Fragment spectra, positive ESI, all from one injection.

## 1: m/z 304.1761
data = [(69.0351,0.056),(113.0600,1.000,"C6H9O2+"),(287.1482,0.157,"C14H23O6+ (loss of NH3)"),(304.1756,0.209,"C14H26NO6+ (precursor)")]
Identity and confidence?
[M+NH4]+ of C14H22O6, probably C=C(C)C(=O)OCCOCCOCCOC(=O)C(=C)C. Class: Carboxylic acids and derivatives. (p = 0.79). Eluted at 730 s.
Structure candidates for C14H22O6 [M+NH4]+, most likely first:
- C=C(C)C(=O)OCCOCCOCCOC(=O)C(=C)C, p=0.79
- not listed, p=0.21

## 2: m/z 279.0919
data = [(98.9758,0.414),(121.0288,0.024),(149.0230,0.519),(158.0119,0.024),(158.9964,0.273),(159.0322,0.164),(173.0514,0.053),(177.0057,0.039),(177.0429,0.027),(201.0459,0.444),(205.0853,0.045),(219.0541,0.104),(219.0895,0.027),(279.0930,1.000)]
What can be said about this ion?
Ion formula C18H16OP+; adduct and structure open. Some main peaks are unassigned, so the spectrum may be mixed. Eluted at 737 s.

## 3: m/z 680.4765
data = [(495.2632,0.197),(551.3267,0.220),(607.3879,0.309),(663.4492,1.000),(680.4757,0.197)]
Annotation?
Ion formula C42H67NO4P+; adduct and structure open. Eluted at 794 s.

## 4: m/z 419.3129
data = [(57.0722,0.055),(59.0621,0.049),(71.0863,0.152,"C5H11+"),(85.1026,0.082),(116.9696,0.043),(127.1472,0.133,"C9H19+"),(149.0234,0.758,"C8H5O3+"),(167.0321,0.053),(186.9945,0.034),(195.0368,0.161),(217.0162,0.040),(225.0855,0.070),(225.1714,0.034),(237.0822,0.054),(238.9978,0.105),(256.9709,0.043),(269.0014,0.043),(275.1635,0.186,"C17H23O3+"),(293.1755,0.070,"C17H25O4+"),(314.9850,0.257),(336.9699,0.033),(337.0942,0.075),(337.1424,0.033),(340.9409,0.044),(358.9510,0.058),(358.9753,0.032),(359.0231,0.045),(359.0681,0.047),(359.1590,0.034),(361.2197,0.056),(374.9558,0.035),(376.9212,0.039),(384.3198,0.106),(401.2165,0.036),(402.3423,0.129),(419.3134,1.000,"C26H43O4+ (precursor)")]
What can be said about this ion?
[M+H]+ of C26H42O4; a weak lead is Diisononyl phthalate, CC(C)CCCCCCOC(=O)c1ccccc1C(=O)OCCCCCCC(C)C or something close to it. Class: Benzene and substituted derivatives. (p = 0.52). Eluted at 799 s.
Structure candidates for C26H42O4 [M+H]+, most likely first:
- Diisononyl phthalate, CC(C)CCCCCCOC(=O)c1ccccc1C(=O)OCCCCCCC(C)C, p=0.52
- Bis(3,5,5-trimethylhexyl) phthalate, CC(CCOC(=O)c1ccccc1C(=O)OCCC(C)CC(C)(C)C)CC(C)(C)C, p=0.07
- Dinonyl phthalate, CCCCCCCCCOC(=O)c1ccccc1C(=O)OCCCCCCCCC, p=0.04
- not listed, p=0.37

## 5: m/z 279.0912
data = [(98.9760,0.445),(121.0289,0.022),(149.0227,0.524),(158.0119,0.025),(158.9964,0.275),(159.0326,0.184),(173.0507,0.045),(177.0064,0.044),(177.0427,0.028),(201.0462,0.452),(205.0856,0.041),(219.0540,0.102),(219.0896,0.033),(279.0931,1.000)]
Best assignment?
Likely metal adduct ion. (p = 0.56). Eluted at 805 s.

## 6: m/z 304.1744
data = [(69.0352,0.064),(111.1172,0.050,"C8H15+"),(113.0598,1.000,"C6H9O2+"),(199.1680,0.052),(287.1488,0.157,"C14H23O6+ (loss of NH3)"),(304.1752,0.227,"C14H26NO6+ (precursor)")]
Annotation?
Tentative composition C14H26NO6+. The call may need more than this one scan. (p = 0.77). Eluted at 822 s.

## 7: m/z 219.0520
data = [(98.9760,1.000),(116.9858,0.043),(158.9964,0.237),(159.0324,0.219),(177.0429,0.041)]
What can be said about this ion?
Likely metal adduct ion. (p = 0.60). Eluted at 829 s.

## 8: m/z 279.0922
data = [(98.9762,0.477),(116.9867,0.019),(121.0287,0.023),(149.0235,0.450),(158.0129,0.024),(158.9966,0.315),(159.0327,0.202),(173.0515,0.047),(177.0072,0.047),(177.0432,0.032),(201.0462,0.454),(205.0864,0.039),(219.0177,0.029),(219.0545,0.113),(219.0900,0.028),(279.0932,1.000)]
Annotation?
Ion formula C18H16OP+; adduct and structure open. Some main peaks are unassigned, so the spectrum may be mixed. Eluted at 838 s.

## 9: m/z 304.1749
data = [(69.0353,0.068),(113.0601,1.000,"C6H9O2+"),(287.1508,0.142,"C14H23O6+ (loss of NH3)"),(304.1756,0.209,"C14H26NO6+ (precursor)")]
Annotation?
[M+NH4]+ of C14H22O6, probably C=C(C)C(=O)OCCOCCOCCOC(=O)C(=C)C. Class: Carboxylic acids and derivatives. (p = 0.79). Eluted at 849 s.
Structure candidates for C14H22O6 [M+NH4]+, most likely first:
- C=C(C)C(=O)OCCOCCOCCOC(=O)C(=C)C, p=0.79
- not listed, p=0.21

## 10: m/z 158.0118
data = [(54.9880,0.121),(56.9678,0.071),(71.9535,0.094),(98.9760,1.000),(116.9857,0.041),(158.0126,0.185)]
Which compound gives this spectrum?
Likely inorganic or metal-containing ion. (p = 0.80). Eluted at 880 s.

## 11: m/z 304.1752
data = [(69.0351,0.066),(113.0600,1.000,"C6H9O2+"),(287.1494,0.157,"C14H23O6+ (loss of NH3)"),(304.1750,0.213,"C14H26NO6+ (precursor)")]
What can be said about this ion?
[M+NH4]+ of C14H22O6, probably C=C(C)C(=O)OCCOCCOCCOC(=O)C(=C)C. Class: Carboxylic acids and derivatives. (p = 0.79). Eluted at 947 s.
Structure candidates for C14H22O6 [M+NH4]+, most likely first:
- C=C(C)C(=O)OCCOCCOCCOC(=O)C(=C)C, p=0.79
- not listed, p=0.21

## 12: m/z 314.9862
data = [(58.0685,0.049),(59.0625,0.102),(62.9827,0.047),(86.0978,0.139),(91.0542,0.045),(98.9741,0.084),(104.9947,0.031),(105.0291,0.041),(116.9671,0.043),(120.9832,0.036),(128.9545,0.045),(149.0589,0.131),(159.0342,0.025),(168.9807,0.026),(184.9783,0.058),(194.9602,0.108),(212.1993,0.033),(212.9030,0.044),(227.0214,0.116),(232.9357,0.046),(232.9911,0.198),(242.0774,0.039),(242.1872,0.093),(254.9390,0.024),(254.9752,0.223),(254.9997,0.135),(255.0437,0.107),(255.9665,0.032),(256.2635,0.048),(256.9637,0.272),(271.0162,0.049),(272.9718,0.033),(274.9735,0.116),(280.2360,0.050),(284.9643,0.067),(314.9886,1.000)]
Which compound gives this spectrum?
Likely inorganic or metal-containing ion. This scan alone may not settle the call. (p = 0.72). Eluted at 1004 s.

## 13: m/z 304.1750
data = [(69.0350,0.059),(113.0603,1.000,"C6H9O2+"),(183.9537,0.045),(199.1699,0.044,"C12H23O2+"),(262.9812,0.053),(287.1495,0.157,"C14H23O6+ (loss of NH3)"),(304.1749,0.195,"C14H26NO6+ (precursor)")]
Annotation?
[M+NH4]+ of C14H22O6, probably C=C(C)C(=O)OCCOCCOCCOC(=O)C(=C)C. Class: Carboxylic acids and derivatives. (p = 0.79). Eluted at 1057 s.
Structure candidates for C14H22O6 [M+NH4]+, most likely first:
- C=C(C)C(=O)OCCOCCOCCOC(=O)C(=C)C, p=0.79
- not listed, p=0.21

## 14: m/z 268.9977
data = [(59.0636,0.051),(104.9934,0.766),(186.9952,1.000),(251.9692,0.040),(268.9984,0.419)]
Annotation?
Reads as salt cluster ion (C6H9O6Na4+). (p = 0.97). Eluted at 1064 s.

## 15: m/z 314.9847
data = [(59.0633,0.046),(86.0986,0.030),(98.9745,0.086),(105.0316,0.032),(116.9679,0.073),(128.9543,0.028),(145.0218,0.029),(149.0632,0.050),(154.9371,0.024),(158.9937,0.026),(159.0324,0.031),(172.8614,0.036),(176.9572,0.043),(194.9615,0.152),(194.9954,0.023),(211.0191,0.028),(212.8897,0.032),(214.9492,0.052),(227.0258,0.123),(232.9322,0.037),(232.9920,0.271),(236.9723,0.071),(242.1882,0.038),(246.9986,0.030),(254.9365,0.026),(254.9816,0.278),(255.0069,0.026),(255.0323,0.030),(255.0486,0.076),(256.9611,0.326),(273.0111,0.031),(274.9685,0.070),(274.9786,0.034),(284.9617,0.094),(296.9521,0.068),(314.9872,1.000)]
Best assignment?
Likely inorganic or metal-containing ion. (p = 0.80). Eluted at 1065 s.

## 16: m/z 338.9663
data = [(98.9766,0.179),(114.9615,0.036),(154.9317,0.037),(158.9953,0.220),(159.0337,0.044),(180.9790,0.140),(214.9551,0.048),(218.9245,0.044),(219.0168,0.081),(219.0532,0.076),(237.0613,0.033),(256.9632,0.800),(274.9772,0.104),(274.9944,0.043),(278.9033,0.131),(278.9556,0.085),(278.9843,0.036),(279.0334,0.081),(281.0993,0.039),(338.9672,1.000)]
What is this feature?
Likely inorganic or metal-containing ion. (p = 0.80). Eluted at 1068 s.

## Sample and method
Organism: Homo sapiens
Method: positive mode QTOF
Clinical group: healthy control
Material: fasted plasma
Dataset: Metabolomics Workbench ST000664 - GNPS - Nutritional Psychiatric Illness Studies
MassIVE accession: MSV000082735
